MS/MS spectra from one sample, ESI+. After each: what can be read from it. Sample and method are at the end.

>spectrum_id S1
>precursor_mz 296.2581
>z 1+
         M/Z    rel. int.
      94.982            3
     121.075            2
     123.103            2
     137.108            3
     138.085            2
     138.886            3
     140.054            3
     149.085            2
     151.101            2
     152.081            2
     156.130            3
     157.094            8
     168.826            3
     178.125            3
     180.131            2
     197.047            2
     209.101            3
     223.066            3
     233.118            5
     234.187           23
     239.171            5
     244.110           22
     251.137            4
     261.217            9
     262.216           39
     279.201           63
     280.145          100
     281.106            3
Best ion formula, uncertain: C18H34NO2+. Some main peaks are unassigned, so the spectrum may be mixed. Eluted at 91.1 min. CE 35.

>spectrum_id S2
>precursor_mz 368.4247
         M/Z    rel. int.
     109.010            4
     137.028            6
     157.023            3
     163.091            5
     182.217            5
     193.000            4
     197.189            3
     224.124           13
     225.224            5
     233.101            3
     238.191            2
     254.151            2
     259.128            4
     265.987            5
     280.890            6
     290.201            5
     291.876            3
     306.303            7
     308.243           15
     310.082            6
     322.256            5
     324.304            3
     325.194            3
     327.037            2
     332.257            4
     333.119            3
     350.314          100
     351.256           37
Best ion formula, uncertain: C25H54N+. Some main peaks are unassigned, so the spectrum may be mixed. Eluted at 91.7 min. CE 35.

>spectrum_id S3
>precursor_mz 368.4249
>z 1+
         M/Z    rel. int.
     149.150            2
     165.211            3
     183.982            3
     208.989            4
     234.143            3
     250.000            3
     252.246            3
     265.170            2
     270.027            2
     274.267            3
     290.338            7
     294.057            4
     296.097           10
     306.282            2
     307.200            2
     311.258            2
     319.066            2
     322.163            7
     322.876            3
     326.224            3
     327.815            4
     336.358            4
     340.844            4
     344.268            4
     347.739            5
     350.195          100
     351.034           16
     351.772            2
Best ion formula, uncertain: C25H54N+. Some main peaks are unassigned, so the spectrum may be mixed. Eluted at 91.8 min. CE 35.

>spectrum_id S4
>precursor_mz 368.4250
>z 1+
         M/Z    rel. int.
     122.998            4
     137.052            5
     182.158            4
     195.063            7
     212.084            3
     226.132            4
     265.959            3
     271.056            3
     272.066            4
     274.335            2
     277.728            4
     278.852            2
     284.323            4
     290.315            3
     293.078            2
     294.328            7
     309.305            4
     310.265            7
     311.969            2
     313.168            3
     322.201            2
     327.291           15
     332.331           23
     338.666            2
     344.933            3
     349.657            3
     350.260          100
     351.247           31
Best ion formula, uncertain: C25H54N+. Some main peaks are unassigned, so the spectrum may be mixed. Eluted at 91.8 min. CE 35.

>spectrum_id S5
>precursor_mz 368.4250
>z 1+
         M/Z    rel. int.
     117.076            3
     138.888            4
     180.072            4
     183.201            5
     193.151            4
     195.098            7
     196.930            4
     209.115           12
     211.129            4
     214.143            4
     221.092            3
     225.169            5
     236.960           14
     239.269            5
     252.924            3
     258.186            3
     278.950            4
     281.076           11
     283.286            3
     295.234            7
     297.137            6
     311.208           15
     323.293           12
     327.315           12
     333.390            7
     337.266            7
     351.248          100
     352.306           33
Best ion formula, uncertain: C25H54N+. Some main peaks are unassigned, so the spectrum may be mixed. Eluted at 92.0 min. CE 35.

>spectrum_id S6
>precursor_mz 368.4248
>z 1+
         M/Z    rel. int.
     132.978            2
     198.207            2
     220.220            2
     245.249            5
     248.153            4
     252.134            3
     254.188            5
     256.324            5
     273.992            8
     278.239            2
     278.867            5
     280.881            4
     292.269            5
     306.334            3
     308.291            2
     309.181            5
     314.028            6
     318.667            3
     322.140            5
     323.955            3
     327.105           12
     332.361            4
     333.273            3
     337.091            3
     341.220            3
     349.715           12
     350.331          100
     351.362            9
Best ion formula, uncertain: C25H54N+. Some main peaks are unassigned, so the spectrum may be mixed. Eluted at 92.2 min. CE 35.

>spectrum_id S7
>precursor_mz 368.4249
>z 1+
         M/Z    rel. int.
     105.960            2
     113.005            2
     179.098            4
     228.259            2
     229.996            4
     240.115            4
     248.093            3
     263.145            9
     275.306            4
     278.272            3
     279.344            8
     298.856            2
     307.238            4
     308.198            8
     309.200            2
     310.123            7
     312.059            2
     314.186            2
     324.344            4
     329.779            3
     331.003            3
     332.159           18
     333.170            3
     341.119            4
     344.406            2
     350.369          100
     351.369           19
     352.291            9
Best ion formula, uncertain: C25H54N+. Some main peaks are unassigned, so the spectrum may be mixed. Eluted at 92.2 min. CE 35.

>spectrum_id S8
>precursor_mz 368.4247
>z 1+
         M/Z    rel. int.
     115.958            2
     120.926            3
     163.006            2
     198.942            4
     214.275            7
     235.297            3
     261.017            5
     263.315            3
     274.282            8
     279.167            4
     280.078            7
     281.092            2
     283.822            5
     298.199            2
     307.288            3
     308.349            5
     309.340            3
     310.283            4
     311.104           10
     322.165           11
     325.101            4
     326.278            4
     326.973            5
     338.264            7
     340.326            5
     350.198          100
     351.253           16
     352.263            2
Best ion formula, uncertain: C25H54N+. Some main peaks are unassigned, so the spectrum may be mixed. Eluted at 92.3 min. CE 35.

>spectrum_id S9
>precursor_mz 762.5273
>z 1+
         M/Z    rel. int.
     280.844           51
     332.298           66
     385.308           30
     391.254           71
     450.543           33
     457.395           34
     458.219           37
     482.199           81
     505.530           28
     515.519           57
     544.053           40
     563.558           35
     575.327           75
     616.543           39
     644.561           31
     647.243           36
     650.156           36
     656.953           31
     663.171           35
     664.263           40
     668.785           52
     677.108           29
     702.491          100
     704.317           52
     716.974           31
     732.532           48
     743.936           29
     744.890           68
Best ion formula, uncertain: C40H77NO10P+. Some main peaks are unassigned, so the spectrum may be mixed. Eluted at 92.4 min. CE 35.

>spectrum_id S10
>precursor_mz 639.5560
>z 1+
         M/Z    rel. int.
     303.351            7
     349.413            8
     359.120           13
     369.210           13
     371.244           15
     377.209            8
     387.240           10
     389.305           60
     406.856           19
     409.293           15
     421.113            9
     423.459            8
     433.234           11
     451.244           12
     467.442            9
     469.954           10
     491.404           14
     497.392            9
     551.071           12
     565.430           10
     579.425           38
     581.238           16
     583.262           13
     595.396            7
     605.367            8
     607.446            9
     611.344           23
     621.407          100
Best ion formula, uncertain: C39H75O6+. A better scan would help confirm this. Some main peaks are unassigned, so the spectrum may be mixed. Eluted at 92.5 min. CE 35.

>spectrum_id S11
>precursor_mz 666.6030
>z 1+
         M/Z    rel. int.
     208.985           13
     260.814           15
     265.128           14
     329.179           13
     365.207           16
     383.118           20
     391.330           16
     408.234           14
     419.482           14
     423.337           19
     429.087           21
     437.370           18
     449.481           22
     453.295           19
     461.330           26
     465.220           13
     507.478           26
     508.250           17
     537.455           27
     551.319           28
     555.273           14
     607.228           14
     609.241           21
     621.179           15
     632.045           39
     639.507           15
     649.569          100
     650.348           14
Best ion formula, uncertain: C41H80NO5+. A better scan would help confirm this. Some main peaks are unassigned, so the spectrum may be mixed. Eluted at 93.1 min. CE 35.

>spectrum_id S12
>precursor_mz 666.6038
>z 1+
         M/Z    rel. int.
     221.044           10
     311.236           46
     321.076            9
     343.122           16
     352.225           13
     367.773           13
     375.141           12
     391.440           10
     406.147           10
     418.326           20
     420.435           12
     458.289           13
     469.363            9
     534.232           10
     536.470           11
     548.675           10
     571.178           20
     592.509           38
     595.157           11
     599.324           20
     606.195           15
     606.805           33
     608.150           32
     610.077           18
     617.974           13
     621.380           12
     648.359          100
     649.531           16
Best ion formula, uncertain: C41H80NO5+. A better scan would help confirm this. Some main peaks are unassigned, so the spectrum may be mixed. Eluted at 93.2 min. CE 35.

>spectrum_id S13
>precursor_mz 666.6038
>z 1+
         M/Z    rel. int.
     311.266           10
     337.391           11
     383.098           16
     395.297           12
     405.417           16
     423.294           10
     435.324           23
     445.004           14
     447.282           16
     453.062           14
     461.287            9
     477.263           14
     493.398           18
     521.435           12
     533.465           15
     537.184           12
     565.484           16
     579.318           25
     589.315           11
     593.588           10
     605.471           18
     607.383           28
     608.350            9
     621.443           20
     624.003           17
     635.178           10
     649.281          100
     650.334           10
Best ion formula, uncertain: C41H80NO5+. A better scan would help confirm this. Some main peaks are unassigned, so the spectrum may be mixed. Eluted at 93.2 min. CE 35.

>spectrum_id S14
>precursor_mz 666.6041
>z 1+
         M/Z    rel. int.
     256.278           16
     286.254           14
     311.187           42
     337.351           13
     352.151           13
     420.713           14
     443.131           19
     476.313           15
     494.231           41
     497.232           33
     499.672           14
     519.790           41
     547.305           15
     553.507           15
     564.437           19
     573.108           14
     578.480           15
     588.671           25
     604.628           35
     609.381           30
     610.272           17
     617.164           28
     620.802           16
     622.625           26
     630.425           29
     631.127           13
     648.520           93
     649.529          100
Best ion formula, uncertain: C41H80NO5+. A better scan would help confirm this. Some main peaks are unassigned, so the spectrum may be mixed. Eluted at 93.3 min. CE 35.

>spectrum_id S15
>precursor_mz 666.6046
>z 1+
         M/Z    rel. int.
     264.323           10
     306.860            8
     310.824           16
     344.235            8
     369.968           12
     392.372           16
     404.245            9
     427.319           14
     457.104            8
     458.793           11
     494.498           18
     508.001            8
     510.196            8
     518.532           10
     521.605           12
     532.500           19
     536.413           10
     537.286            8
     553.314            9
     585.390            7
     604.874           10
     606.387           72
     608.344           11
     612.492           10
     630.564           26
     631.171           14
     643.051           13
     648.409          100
Best ion formula, uncertain: C41H80NO5+. A better scan would help confirm this. Some main peaks are unassigned, so the spectrum may be mixed. Eluted at 93.3 min. CE 35.

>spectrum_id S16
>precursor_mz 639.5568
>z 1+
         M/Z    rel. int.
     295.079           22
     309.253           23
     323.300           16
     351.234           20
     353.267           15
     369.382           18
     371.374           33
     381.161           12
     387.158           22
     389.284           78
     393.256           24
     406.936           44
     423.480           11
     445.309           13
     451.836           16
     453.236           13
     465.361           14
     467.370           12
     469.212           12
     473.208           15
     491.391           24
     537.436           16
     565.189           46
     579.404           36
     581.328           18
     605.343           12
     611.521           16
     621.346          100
Best ion formula, uncertain: C39H75O6+. A better scan would help confirm this. Some main peaks are unassigned, so the spectrum may be mixed. Eluted at 93.3 min. CE 35.

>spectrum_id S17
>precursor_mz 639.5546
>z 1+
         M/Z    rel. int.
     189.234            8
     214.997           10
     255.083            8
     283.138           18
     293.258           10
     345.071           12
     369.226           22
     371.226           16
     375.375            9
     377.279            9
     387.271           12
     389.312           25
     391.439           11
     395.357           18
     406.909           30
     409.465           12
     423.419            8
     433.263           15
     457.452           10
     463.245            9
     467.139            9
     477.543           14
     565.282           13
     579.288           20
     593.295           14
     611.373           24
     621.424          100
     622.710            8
Best ion formula, uncertain: C39H75O6+. A better scan would help confirm this. Some main peaks are unassigned, so the spectrum may be mixed. Eluted at 93.4 min. CE 35.

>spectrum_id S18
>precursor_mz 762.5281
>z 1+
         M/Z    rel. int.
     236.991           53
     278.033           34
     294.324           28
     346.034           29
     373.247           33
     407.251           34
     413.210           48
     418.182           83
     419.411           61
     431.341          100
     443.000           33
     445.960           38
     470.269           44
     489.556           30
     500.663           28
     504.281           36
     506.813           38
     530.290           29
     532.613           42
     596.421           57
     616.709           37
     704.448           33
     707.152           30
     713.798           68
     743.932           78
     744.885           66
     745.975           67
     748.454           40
Best ion formula, uncertain: C40H77NO10P+. Some main peaks are unassigned, so the spectrum may be mixed. Eluted at 93.8 min. CE 35.

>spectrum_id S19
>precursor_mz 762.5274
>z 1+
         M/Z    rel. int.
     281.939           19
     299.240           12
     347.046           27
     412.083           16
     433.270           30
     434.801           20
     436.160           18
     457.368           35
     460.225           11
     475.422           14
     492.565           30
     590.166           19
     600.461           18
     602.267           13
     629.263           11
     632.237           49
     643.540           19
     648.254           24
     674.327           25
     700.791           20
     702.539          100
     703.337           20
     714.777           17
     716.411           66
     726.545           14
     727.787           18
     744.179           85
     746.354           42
Best ion formula, uncertain: C40H77NO10P+. Some main peaks are unassigned, so the spectrum may be mixed. Eluted at 93.8 min. CE 35.

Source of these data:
Acquired on: LTQ-FT (Thermo Fisher Scientific)
Sample: a blank or control run
Dataset: LC-MS analysis of parsley
